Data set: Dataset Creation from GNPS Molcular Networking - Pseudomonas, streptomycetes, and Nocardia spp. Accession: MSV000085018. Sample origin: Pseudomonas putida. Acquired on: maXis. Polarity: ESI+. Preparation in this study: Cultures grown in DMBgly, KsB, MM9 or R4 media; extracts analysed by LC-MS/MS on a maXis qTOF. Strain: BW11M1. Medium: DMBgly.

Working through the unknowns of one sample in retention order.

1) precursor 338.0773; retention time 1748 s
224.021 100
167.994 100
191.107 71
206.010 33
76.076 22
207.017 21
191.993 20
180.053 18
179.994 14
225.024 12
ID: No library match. No confident formula. By mass alone: 76.076 C3H10NO+.

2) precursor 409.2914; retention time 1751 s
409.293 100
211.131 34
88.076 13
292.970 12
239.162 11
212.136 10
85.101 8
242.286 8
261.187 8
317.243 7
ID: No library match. No confident formula. By mass alone: 88.076 C4H10NO+.

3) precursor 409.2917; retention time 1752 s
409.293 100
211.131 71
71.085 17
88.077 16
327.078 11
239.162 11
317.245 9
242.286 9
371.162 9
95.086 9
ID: Ion formula probably C22H42NaO5+.
Assigned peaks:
  409.293: precursor
  317.245: C19H34NaO2+ (loss of C3H8O3)
  239.162: C12H24NaO3+
  211.131: C10H20NaO3+
  95.086: C7H11+
  71.085: C5H11+
Ranked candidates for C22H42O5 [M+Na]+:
  3-(10-hydroxydecanoyloxy)dodecanoic acid, CCCCCCCCCC(CC(=O)O)OC(=O)CCCCCCCCCO: 0.10
  not listed: 0.90

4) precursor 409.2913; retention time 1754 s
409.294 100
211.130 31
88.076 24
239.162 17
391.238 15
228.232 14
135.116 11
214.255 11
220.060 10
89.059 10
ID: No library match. No confident formula. By mass alone: 88.076 C4H10NO+.

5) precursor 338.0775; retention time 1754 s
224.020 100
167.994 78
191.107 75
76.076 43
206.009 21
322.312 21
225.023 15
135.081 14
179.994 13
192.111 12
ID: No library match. No confident formula. By mass alone: 76.076 C3H10NO+.

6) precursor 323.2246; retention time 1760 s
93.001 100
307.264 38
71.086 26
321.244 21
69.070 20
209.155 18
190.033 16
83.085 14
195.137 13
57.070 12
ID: C16H35O4S+; most likely C16H34O4S as [M+H]+. No structure assigned. A better scan would help confirm this.
Assigned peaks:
  209.155: C13H21O2+
  93.001: C2H5O2S+
  83.085: C6H11+
  71.086: C5H11+
  69.070: C5H9+
  57.070: C4H9+
Ranked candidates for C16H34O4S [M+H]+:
  2-(2-dodecylsulfonylethoxy)ethanol, CCCCCCCCCCCCS(=O)(=O)CCOCCO: 0.41
  not listed: 0.59

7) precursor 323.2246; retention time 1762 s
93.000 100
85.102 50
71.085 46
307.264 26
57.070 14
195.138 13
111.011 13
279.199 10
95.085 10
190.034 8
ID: C16H35O4S+; most likely C16H34O4S as [M+H]+. No structure assigned.
Assigned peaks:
  279.199: C14H31O3S+ (loss of C2H4O)
  111.011: C2H7O3S+
  95.085: C7H11+
  93.000: C2H5O2S+
  85.102: C6H13+
  71.085: C5H11+
  57.070: C4H9+
Ranked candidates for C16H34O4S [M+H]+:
  2-(2-dodecylsulfonylethoxy)ethanol, CCCCCCCCCCCCS(=O)(=O)CCOCCO: 0.35
  not listed: 0.65

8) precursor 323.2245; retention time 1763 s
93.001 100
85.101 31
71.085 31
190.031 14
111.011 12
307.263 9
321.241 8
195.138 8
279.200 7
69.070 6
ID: C16H35O4S+; most likely C16H34O4S as [M+H]+. No structure assigned.
Assigned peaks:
  279.200: C14H31O3S+ (loss of C2H4O)
  111.011: C2H7O3S+
  93.001: C2H5O2S+
  85.101: C6H13+
  71.085: C5H11+
  69.070: C5H9+
Ranked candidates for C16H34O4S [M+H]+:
  2-(2-dodecylsulfonylethoxy)ethanol, CCCCCCCCCCCCS(=O)(=O)CCOCCO: 0.36
  not listed: 0.64

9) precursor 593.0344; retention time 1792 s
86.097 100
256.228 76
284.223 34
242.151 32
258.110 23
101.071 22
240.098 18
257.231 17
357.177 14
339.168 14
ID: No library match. No confident formula. By mass alone: 101.071 C4H9N2O+, 86.097 C5H12N+.

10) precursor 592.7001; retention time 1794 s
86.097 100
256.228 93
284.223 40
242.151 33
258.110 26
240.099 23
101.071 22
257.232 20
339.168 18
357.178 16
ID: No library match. No confident formula. By mass alone: 101.071 C4H9N2O+, 86.097 C5H12N+.

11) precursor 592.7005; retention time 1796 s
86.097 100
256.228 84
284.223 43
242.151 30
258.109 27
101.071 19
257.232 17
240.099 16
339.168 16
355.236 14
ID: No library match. No confident formula. By mass alone: 101.071 C4H9N2O+, 86.097 C5H12N+.

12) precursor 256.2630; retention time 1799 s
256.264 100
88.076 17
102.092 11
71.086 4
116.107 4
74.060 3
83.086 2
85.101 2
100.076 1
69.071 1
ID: [M+H]+ of C16H33NO; probably Palmitamide, CCCCCCCCCCCCCCCC(N)=O or a near isomer. Class: Fatty Acyls.
Assigned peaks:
  256.264: precursor
  116.107: C6H14NO+
  102.092: C5H12NO+
  100.076: C5H10NO+
  88.076: C4H10NO+
  85.101: C6H13+
  83.086: C6H11+
  74.060: C3H8NO+
  71.086: C5H11+
  69.071: C5H9+
Ranked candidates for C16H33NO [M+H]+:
  Palmitamide, CCCCCCCCCCCCCCCC(N)=O: 0.85
  not listed: 0.15

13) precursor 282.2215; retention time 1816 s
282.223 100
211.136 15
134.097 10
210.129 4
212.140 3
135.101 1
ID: C20H28N+; most likely C20H27N as [M+H]+. No structure assigned.
Assigned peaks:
  282.223: precursor
  211.136: C15H17N+•
  210.129: C15H16N+ (loss of C5H12)
  134.097: C9H12N+
Ranked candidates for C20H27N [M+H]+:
  N-phenyl-4-(2,4,4-trimethylpentan-2-yl)aniline, CC(C)(C)CC(C)(C)c1ccc(Nc2ccccc2)cc1: 0.16
  4-(2-methylheptan-2-yl)-N-phenylaniline, CCCCCC(C)(C)c1ccc(Nc2ccccc2)cc1: 0.05
  not listed: 0.79

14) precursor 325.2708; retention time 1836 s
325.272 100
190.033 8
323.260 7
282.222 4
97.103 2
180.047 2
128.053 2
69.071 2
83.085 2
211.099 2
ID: Ion formula probably C18H38NaO3+. Another ion of the same compound would help confirm this.

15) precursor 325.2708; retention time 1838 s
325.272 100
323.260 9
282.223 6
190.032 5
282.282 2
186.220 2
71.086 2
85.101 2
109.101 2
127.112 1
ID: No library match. No confident formula. By mass alone: 109.101 C8H13+, 85.101 C6H13+, 71.086 C5H11+.

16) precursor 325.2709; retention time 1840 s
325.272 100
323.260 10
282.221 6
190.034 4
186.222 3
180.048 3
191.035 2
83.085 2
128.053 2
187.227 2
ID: Composition C18H38NaO3+; not identified further. Another ion of the same compound would help confirm this.

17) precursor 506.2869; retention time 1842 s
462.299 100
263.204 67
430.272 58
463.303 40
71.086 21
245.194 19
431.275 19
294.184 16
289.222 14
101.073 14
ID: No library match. No confident formula. Losses from the precursor: CO2 to 462.299. By mass alone: 71.086 C5H11+.

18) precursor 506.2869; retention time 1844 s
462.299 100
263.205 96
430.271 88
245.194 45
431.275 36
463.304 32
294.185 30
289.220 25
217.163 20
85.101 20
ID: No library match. No confident formula. Losses from the precursor: CO2 to 462.299. By mass alone: 85.101 C6H13+.

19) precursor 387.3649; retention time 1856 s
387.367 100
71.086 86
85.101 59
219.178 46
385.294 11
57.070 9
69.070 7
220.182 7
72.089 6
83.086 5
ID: C24H51OS+; most likely C24H50OS as [M+H]+. No structure assigned.
Assigned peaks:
  387.367: precursor
  219.178: C12H27OS+
  85.101: C6H13+
  83.086: C6H11+
  71.086: C5H11+
  69.070: C5H9+
  57.070: C4H9+
Ranked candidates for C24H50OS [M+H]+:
  1-dodecylsulfinyldodecane, CCCCCCCCCCCCS(=O)CCCCCCCCCCCC: 0.30
  5-dodecan-5-ylsulfinyldodecane, CCCCCCCC(CCCC)S(=O)C(CCCC)CCCCCCC: 0.06
  not listed: 0.64

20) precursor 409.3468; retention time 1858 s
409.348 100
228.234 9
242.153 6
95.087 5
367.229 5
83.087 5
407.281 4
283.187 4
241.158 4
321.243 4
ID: Ion formula probably C24H50NaOS+. Another ion of the same compound would help confirm this.

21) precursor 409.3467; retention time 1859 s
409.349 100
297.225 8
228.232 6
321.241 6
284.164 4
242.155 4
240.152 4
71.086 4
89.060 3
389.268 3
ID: Ion formula probably C24H50NaOS+. Another ion of the same compound would help confirm this.

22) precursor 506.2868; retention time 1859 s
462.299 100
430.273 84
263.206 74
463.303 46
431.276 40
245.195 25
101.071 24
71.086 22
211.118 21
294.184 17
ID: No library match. No confident formula. Losses from the precursor: CO2 to 462.299. By mass alone: 101.071 C4H9N2O+, 71.086 C5H11+.

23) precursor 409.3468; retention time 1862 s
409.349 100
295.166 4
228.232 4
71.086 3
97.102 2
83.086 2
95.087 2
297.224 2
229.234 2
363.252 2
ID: Ion formula probably C24H50NaOS+. Another ion of the same compound would help confirm this.

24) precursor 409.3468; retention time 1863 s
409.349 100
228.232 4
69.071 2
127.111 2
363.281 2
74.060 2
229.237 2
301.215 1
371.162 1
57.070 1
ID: Ion formula probably C24H50NaOS+. Another ion of the same compound would help confirm this.

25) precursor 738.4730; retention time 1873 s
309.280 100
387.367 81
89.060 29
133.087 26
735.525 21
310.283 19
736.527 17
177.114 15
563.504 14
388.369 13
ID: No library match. No confident formula. By mass alone: 89.060 C4H9O2+.

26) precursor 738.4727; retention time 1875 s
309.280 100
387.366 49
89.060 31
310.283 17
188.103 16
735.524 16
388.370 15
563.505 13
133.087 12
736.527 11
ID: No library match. No confident formula. By mass alone: 89.060 C4H9O2+.

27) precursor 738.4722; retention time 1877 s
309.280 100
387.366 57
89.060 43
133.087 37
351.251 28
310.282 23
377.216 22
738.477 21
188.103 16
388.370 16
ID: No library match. No confident formula. By mass alone: 133.087 C6H13O3+, 89.060 C4H9O2+.

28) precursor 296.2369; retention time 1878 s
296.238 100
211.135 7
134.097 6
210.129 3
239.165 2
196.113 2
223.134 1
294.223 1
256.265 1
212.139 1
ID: C21H30N+; most likely C21H29N as [M+H]+. No structure assigned.
Assigned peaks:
  296.238: precursor
  211.135: C15H17N+•
  196.113: C14H14N+
  134.097: C9H12N+

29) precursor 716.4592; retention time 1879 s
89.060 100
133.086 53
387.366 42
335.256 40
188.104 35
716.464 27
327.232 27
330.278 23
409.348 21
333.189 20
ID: Tentatively CCCCCCCCC=CCCCCCCCCOCCOCCOCCOCCOCCOCCOCCOC(=O)CS(=O)(=O)O or a related isomer (C34H66O12S, [M+NH4]+).
Assigned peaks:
  716.464: precursor
  387.366: C24H51OS+
  333.189: C20H29O2S+
  327.232: C22H31O2+
  133.086: C6H13O3+
  89.060: C4H9O2+
Ranked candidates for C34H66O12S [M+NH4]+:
  CCCCCCCCC=CCCCCCCCCOCCOCCOCCOCCOCCOCCOCCOC(=O)CS(=O)(=O)O: 0.68
  not listed: 0.32

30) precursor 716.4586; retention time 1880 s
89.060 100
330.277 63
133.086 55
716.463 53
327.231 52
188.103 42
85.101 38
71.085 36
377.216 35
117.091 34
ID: Ion formula probably C34H70NO12S+.
Assigned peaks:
  716.463: precursor
  377.216: C22H33O3S+
  327.231: C22H31O2+
  133.086: C6H13O3+
  117.091: C6H13O2+
  89.060: C4H9O2+
  85.101: C6H13+
  71.085: C5H11+

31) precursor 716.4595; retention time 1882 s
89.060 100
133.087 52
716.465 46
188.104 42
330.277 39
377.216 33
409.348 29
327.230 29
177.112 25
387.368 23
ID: Ion formula probably C34H70NO12S+.
Assigned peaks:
  716.465: precursor
  387.368: C24H51OS+
  377.216: C22H33O3S+
  177.112: C8H17O4+
  133.087: C6H13O3+
  89.060: C4H9O2+

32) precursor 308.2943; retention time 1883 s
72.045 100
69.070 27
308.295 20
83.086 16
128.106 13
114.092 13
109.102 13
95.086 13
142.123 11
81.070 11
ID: Tentatively the lipid FA 18:2 amide of dimethylamine (C20H37NO, [M+H]+).
Assigned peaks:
  308.295: precursor
  142.123: C8H16NO+
  128.106: C7H14NO+
  114.092: C6H12NO+
  109.102: C8H13+
  95.086: C7H11+
  83.086: C6H11+
  81.070: C6H9+
  72.045: C3H6NO+
  69.070: C5H9+

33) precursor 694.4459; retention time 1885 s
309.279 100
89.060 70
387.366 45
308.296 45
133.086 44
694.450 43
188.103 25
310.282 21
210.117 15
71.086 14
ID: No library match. No confident formula. By mass alone: 133.086 C6H13O3+, 89.060 C4H9O2+, 71.086 C5H11+.

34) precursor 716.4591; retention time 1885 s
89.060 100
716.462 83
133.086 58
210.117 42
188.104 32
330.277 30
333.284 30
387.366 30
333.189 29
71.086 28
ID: Ion formula probably C34H70NO12S+.
Assigned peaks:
  716.462: precursor
  387.366: C24H51OS+
  333.284: C19H41O2S+
  333.189: C20H29O2S+
  210.117: C8H20NO3S+
  133.086: C6H13O3+
  89.060: C4H9O2+
  71.086: C5H11+
